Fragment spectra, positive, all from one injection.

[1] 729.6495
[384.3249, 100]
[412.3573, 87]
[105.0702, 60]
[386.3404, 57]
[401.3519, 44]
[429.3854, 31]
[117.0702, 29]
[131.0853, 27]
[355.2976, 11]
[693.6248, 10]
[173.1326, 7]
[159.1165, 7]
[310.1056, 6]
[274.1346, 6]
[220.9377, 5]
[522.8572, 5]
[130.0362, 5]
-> Ranked ion formulas (unconfirmed): C46H85N2O4+ 0.45. Fragments with one fitting formula: 173.1326 C13H17+, 117.0702 C9H9+, 105.0702 C8H9+. It comes off at 34.7 min.

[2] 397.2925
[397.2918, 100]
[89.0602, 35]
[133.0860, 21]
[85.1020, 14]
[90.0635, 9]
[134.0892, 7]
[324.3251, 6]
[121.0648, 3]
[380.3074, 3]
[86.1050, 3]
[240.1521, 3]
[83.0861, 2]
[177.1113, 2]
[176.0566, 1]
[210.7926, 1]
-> Fragments with one fitting formula: 133.0860 C6H13O3+, 121.0648 C8H9O+, 89.0602 C4H9O2+, 85.1020 C6H13+, 83.0861 C6H11+. Often a marker: 133.0860 (polyethylene glycol unit), 89.0602 (polyethylene glycol unit); isomers are possible. It comes off at 34.7 min.

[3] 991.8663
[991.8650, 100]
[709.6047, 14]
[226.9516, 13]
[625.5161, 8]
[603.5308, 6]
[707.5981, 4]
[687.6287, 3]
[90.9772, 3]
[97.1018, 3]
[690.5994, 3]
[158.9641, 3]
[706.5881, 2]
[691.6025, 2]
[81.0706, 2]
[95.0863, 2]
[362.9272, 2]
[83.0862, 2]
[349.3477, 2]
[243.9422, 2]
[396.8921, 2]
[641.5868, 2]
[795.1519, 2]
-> Ion formula C63H116NaO6+; adduct and structure open. Another ion of the same compound would help confirm this. It comes off at 34.7 min.

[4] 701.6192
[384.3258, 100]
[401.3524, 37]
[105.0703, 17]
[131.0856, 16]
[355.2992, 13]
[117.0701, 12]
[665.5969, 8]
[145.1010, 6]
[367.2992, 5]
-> Tentative composition C44H81N2O4+. Estimated probability 0.67. It comes off at 34.7 min.
Annotated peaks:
- 105.0703 C8H9+
- 117.0701 C9H9+
- 131.0856 C10H11+
- 145.1010 C11H13+
Chance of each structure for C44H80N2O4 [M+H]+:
- CCCCCCC(O)CCCCCCCCCCC(=O)NCc1cccc(CNC(=O)CCCCCCCCCCC(O)CCCCCC)c1 (42%)
- not listed (58%)

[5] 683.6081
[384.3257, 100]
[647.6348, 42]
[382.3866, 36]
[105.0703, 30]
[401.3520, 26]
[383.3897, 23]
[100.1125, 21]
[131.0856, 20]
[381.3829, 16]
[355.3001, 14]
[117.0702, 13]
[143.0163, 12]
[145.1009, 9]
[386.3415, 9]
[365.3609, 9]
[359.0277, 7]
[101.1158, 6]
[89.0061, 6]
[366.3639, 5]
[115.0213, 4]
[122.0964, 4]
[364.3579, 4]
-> Losses from the precursor: HCl to 647.6348. Fragments with one fitting formula: 131.0856 C10H11+, 117.0702 C9H9+, 105.0703 C8H9+, 100.1125 C6H14N+. It comes off at 34.7 min.

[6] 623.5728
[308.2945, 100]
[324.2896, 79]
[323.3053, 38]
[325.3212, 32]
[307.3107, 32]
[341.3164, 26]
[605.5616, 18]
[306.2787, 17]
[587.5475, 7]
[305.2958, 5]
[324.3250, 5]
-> C38H75N2O4+; most likely C38H74N2O4 as [M+H]+. No structure assigned. It comes off at 34.8 min.

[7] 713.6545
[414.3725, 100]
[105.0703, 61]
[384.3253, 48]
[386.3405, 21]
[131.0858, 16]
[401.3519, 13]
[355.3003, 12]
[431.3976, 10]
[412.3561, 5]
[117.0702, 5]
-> Fragments with one fitting formula: 131.0858 C10H11+, 105.0703 C8H9+. It comes off at 34.8 min.

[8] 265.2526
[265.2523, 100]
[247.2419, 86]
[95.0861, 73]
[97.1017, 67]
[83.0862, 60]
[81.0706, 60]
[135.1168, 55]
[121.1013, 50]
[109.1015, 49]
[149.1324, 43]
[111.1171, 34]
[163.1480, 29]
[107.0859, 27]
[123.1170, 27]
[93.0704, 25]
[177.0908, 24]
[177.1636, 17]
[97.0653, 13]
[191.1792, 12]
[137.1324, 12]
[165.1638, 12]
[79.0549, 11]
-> Ion formula C18H33O+; adduct and structure open. Estimated probability 1.00. It comes off at 34.8 min.
Annotated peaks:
- 79.0549 C6H7+
- 81.0706 C6H9+
- 83.0862 C6H11+
- 93.0704 C7H9+
- 95.0861 C7H11+
- 97.0653 C6H9O+
- 97.1017 C7H13+
- 107.0859 C8H11+
- 109.1015 C8H13+
- 111.1171 C8H15+
- 121.1013 C9H13+
- 123.1170 C9H15+
- 135.1168 C10H15+
- 137.1324 C10H17+
- 149.1324 C11H17+
- 163.1480 C12H19+
- 165.1638 C12H21+
- 177.1636 C13H21+ loss of C5H12O
- 191.1792 C14H23+ loss of C4H10O
- 265.2523 precursor

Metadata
Species: Homo sapiens
MS platform: Exactive (Thermo Scientific)
Strain: HepG2
Extract: chloroform/methanol
Material: hepatoma cells
Treatment: untreated control
Title: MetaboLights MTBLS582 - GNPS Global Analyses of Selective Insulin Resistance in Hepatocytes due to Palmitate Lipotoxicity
Tags: Homo sapiens
